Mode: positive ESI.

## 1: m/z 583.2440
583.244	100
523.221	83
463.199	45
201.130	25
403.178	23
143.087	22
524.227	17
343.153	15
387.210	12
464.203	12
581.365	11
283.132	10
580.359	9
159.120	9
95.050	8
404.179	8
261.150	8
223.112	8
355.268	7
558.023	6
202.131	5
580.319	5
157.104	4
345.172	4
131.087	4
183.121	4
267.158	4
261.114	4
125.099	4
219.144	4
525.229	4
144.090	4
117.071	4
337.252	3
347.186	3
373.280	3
Tentative composition C26H40NaO13+. Confidence 0.58. Retention 303 s.
Peaks:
  95.050: C6H7O+
  117.071: C9H9+
  131.087: C10H11+
  143.087: C11H11+
  201.130: C14H17O+
  261.114: C15H17O4+
  261.150: C16H21O3+
  343.153: C18H24NaO5+
  583.244: C26H40NaO13+ precursor

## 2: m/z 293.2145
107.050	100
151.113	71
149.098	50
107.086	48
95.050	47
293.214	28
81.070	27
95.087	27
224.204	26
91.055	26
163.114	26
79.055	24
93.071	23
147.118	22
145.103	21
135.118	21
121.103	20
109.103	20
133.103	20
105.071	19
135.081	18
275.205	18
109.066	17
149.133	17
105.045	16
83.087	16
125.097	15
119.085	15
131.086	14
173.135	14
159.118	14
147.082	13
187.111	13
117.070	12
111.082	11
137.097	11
Composition C18H29O3+; not identified further. Class: Fatty Acyls. This scan alone may not settle the call. Confidence 0.96. Retention 329 s.
Peaks:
  79.055: C6H7+
  81.070: C6H9+
  83.087: C6H11+
  91.055: C7H7+
  93.071: C7H9+
  95.050: C6H7O+
  95.087: C7H11+
  105.071: C8H9+
  107.050: C7H7O+
  107.086: C8H11+
  109.066: C7H9O+
  109.103: C8H13+
  111.082: C7H11O+
  117.070: C9H9+
  119.085: C9H11+
  121.103: C9H13+
  125.097: C8H13O+
  131.086: C10H11+
  133.103: C10H13+
  135.081: C9H11O+
  135.118: C10H15+
  137.097: C9H13O+
  147.082: C10H11O+
  147.118: C11H15+
  149.098: C10H13O+
  149.133: C11H17+
  151.113: C10H15O+
  159.118: C12H15+
  293.214: C18H29O3+ precursor

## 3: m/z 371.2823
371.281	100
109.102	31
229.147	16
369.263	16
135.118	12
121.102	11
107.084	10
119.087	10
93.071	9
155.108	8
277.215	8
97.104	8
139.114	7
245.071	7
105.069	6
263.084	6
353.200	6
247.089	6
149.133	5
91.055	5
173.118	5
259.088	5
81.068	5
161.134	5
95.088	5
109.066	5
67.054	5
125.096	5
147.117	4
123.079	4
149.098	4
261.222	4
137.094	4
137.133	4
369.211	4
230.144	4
Tentative composition C21H39O5+. This scan alone may not settle the call. Confidence 0.84. Retention 334 s.
Peaks:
  67.054: C5H7+
  81.068: C6H9+
  91.055: C7H7+
  93.071: C7H9+
  105.069: C8H9+
  107.084: C8H11+
  109.066: C7H9O+
  109.102: C8H13+
  119.087: C9H11+
  121.102: C9H13+
  123.079: C8H11O+
  125.096: C8H13O+
  135.118: C10H15+
  137.133: C10H17+
  147.117: C11H15+
  149.098: C10H13O+
  149.133: C11H17+
  155.108: C9H15O2+
  161.134: C12H17+
  173.118: C9H17O3+
  261.222: C18H29O+
  277.215: C18H29O2+ loss of C3H10O3
  371.281: C21H39O5+ precursor

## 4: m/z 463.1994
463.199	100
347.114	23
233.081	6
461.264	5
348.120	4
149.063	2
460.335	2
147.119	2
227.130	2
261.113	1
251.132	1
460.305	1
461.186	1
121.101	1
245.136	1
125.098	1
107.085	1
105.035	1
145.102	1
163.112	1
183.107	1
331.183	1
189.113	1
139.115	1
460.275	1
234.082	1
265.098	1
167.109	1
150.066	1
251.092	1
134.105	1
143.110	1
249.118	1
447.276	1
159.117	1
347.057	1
C22H32NaO9+; most likely C22H32O9 as [M+Na]+. No structure assigned. This scan alone may not settle the call. Confidence 0.81. Retention 321 s.
Peaks:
  105.035: C7H5O+
  107.085: C8H11+
  121.101: C9H13+
  125.098: C8H13O+
  145.102: C11H13+
  147.119: C11H15+
  163.112: C11H15O+
  189.113: C9H17O4+
  227.130: C12H19O4+
  261.113: C15H17O4+
  347.114: C16H20NaO7+
  463.199: C22H32NaO9+ precursor

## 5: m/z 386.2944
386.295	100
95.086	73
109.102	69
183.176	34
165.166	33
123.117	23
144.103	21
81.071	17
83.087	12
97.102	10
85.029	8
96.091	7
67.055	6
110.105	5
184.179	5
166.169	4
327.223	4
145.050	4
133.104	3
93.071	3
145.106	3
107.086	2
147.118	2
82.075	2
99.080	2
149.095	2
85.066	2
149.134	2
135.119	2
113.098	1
C21H40NO5+; most likely C21H39NO5 as [M+H]+. No structure assigned. Confidence 0.85. Retention 329 s.
Peaks:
  67.055: C5H7+
  81.071: C6H9+
  83.087: C6H11+
  85.029: C4H5O2+
  95.086: C7H11+
  97.102: C7H13+
  109.102: C8H13+
  123.117: C9H15+
  144.103: C7H14NO2+
  145.050: C6H9O4+
  165.166: C12H21+
  183.176: C12H23O+
  386.295: C21H40NO5+ precursor

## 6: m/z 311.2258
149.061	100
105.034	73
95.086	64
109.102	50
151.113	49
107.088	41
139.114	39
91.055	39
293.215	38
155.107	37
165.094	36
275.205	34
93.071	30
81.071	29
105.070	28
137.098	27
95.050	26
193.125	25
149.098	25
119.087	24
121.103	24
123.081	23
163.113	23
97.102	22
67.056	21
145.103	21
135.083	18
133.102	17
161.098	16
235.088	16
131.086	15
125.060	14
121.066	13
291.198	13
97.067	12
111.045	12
C18H31O4+; most likely C18H30O4 as [M+H]+. No structure assigned. Confidence 0.75. Retention 297 s.
Chance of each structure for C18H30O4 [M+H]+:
  26% Sterebin A, CC(=O)C=CC1C(C)(O)C(O)C(O)C2C(C)(C)CCCC21C
  74% not listed
Peaks:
  81.071: C6H9+
  91.055: C7H7+
  93.071: C7H9+
  95.050: C6H7O+
  95.086: C7H11+
  97.067: C6H9O+
  97.102: C7H13+
  105.034: C7H5O+
  105.070: C8H9+
  109.102: C8H13+
  111.045: C6H7O2+
  119.087: C9H11+
  121.066: C8H9O+
  121.103: C9H13+
  123.081: C8H11O+
  125.060: C7H9O2+
  131.086: C10H11+
  133.102: C10H13+
  137.098: C9H13O+
  145.103: C11H13+
  149.061: C9H9O2+
  151.113: C10H15O+
  155.107: C9H15O2+
  161.098: C11H13O+
  163.113: C11H15O+
  193.125: C12H17O2+
  293.215: C18H29O3+ loss of H2O

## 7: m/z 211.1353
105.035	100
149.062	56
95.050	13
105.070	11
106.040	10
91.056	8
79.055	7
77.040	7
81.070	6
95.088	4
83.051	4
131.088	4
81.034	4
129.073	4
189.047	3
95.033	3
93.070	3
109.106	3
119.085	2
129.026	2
C12H19O3+; most likely C12H18O3 as [M+H]+. No structure assigned. Confidence 0.85. Retention 298 s.
Peaks:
  77.040: C6H5+
  79.055: C6H7+
  81.070: C6H9+
  83.051: C5H7O+
  91.056: C7H7+
  95.050: C6H7O+
  105.035: C7H5O+
  105.070: C8H9+
  149.062: C9H9O2+ loss of C3H10O

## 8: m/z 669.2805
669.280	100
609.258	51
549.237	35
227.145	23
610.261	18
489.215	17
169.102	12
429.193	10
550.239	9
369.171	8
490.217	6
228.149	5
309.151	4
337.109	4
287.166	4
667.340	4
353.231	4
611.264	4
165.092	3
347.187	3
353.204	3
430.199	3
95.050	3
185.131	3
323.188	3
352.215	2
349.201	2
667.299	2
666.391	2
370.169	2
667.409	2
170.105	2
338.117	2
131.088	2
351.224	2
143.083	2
Tentative composition C30H46NaO15+. Confidence 0.69. Retention 319 s.
Peaks:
  95.050: C6H7O+
  165.092: C10H13O2+
  169.102: C13H13+
  227.145: C16H19O+
  287.166: C18H23O3+
  309.151: C20H21O3+
  323.188: C18H27O5+
  369.171: C20H26NaO5+
  669.280: C30H46NaO15+ precursor

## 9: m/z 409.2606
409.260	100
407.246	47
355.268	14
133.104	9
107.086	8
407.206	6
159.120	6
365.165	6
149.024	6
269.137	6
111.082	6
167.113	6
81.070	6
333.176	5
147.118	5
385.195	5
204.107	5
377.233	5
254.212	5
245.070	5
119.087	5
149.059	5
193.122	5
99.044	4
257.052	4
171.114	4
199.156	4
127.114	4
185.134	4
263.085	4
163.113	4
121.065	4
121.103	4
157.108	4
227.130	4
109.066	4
Tentative composition C23H37O6+. This scan alone may not settle the call. Retention 320 s.

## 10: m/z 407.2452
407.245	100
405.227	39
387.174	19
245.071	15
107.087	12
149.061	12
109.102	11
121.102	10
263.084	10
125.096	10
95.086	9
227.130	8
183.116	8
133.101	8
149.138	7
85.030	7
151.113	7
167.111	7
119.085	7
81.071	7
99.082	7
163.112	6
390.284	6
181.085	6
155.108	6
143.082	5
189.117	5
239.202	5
By mass alone: 121.102 C9H13+, 109.102 C8H13+, 107.087 C8H11+, 85.030 C4H5O2+, 81.071 C6H9+. Retention 316 s.

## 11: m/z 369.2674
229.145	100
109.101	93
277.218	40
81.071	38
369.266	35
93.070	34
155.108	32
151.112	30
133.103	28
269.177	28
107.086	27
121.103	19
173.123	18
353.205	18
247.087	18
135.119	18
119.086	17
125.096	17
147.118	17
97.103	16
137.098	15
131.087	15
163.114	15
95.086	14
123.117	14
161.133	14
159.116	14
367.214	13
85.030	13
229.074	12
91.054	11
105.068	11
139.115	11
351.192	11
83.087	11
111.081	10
Tentative composition C21H37O5+. Another ion of the same compound would help confirm this. Confidence 0.75. Retention 333 s.
Peaks:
  81.071: C6H9+
  83.087: C6H11+
  85.030: C4H5O2+
  91.054: C7H7+
  93.070: C7H9+
  95.086: C7H11+
  97.103: C7H13+
  107.086: C8H11+
  109.101: C8H13+
  111.081: C7H11O+
  119.086: C9H11+
  121.103: C9H13+
  123.117: C9H15+
  125.096: C8H13O+
  131.087: C10H11+
  135.119: C10H15+
  137.098: C9H13O+
  147.118: C11H15+
  151.112: C10H15O+
  155.108: C9H15O2+
  159.116: C12H15+
  161.133: C12H17+
  229.145: C12H21O4+
  269.177: C15H25O4+
  277.218: C18H29O2+ loss of C3H8O3
  369.266: C21H37O5+ precursor

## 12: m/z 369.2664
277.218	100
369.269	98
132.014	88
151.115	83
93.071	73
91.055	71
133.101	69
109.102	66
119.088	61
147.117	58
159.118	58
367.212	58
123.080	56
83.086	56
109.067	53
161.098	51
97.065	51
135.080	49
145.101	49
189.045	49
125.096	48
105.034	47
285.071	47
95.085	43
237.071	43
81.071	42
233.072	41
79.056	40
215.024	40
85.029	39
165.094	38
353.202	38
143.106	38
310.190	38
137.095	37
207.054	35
Tentative composition C21H37O5+. Confidence 0.66. Retention 325 s.
Peaks:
  79.056: C6H7+
  81.071: C6H9+
  83.086: C6H11+
  85.029: C4H5O2+
  91.055: C7H7+
  93.071: C7H9+
  95.085: C7H11+
  97.065: C6H9O+
  105.034: C7H5O+
  109.102: C8H13+
  123.080: C8H11O+
  125.096: C8H13O+
  133.101: C10H13+
  135.080: C9H11O+
  137.095: C9H13O+
  143.106: C8H15O2+
  145.101: C11H13+
  147.117: C11H15+
  159.118: C12H15+
  161.098: C11H13O+
  277.218: C18H29O2+ loss of C3H8O3
  369.269: C21H37O5+ precursor

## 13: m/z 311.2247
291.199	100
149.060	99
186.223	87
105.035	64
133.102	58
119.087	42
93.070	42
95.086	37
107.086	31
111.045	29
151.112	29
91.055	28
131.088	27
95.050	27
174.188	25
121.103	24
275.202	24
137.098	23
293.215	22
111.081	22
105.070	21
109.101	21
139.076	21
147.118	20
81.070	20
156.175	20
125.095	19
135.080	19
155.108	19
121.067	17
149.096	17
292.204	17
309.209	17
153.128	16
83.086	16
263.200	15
Tentative composition C18H31O4+. Confidence 0.78. Retention 334 s.
Peaks:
  81.070: C6H9+
  83.086: C6H11+
  91.055: C7H7+
  93.070: C7H9+
  95.050: C6H7O+
  95.086: C7H11+
  105.035: C7H5O+
  105.070: C8H9+
  107.086: C8H11+
  109.101: C8H13+
  111.045: C6H7O2+
  111.081: C7H11O+
  119.087: C9H11+
  121.103: C9H13+
  125.095: C8H13O+
  133.102: C10H13+
  135.080: C9H11O+
  139.076: C8H11O2+
  147.118: C11H15+
  149.060: C9H9O2+
  149.096: C10H13O+
  151.112: C10H15O+
  153.128: C10H17O+
  155.108: C9H15O2+
  263.200: C17H27O2+ loss of CH4O2
  275.202: C18H27O2+ loss of 2 H2O

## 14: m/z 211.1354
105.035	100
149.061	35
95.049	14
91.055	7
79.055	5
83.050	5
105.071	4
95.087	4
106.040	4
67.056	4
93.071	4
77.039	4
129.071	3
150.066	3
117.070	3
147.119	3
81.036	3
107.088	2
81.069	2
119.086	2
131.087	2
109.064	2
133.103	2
C12H19O3+; most likely C12H18O3 as [M+H]+. No structure assigned. Confidence 0.84. Retention 301 s.
Peaks:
  67.056: C5H7+
  79.055: C6H7+
  83.050: C5H7O+
  91.055: C7H7+
  95.049: C6H7O+
  95.087: C7H11+
  105.035: C7H5O+
  105.071: C8H9+
  149.061: C9H9O2+ loss of C3H10O

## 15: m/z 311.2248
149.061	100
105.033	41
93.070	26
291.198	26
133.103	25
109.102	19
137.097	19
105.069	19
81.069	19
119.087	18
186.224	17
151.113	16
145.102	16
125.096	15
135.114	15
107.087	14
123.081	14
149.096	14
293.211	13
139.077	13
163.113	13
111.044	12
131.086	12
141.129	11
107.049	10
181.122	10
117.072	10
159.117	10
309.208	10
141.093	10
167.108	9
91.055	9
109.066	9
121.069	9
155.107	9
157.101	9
Tentative composition C18H31O4+. Confidence 0.78. Retention 336 s.
Chance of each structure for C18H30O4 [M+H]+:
  15% Sterebin A, CC(=O)C=CC1C(C)(O)C(O)C(O)C2C(C)(C)CCCC21C
  85% not listed
Peaks:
  81.069: C6H9+
  91.055: C7H7+
  93.070: C7H9+
  105.033: C7H5O+
  105.069: C8H9+
  107.049: C7H7O+
  107.087: C8H11+
  109.066: C7H9O+
  109.102: C8H13+
  111.044: C6H7O2+
  117.072: C9H9+
  119.087: C9H11+
  123.081: C8H11O+
  125.096: C8H13O+
  131.086: C10H11+
  133.103: C10H13+
  137.097: C9H13O+
  139.077: C8H11O2+
  141.093: C8H13O2+
  141.129: C9H17O+
  145.102: C11H13+
  149.061: C9H9O2+
  149.096: C10H13O+
  151.113: C10H15O+
  155.107: C9H15O2+
  157.101: C12H13+
  159.117: C12H15+
  163.113: C11H15O+
  167.108: C10H15O2+
  181.122: C11H17O2+
  293.211: C18H29O3+ loss of H2O

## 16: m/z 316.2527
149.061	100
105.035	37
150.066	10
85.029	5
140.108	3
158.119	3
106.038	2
Composition C17H34NO4+; not identified further. This scan alone may not settle the call. Confidence 0.96. Retention 301 s.
Peaks:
  85.029: C4H5O2+
  105.035: C7H5O+
  149.061: C9H9O2+

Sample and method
Species: Homo sapiens
Mass spectrometer: maXis
Preparation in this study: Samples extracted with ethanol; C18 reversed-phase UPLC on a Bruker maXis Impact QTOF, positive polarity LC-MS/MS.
Material: feces
Clinical group: healthy late preterm infant
Method: C18 RP-UPLC maXis Impact positive mode
MassIVE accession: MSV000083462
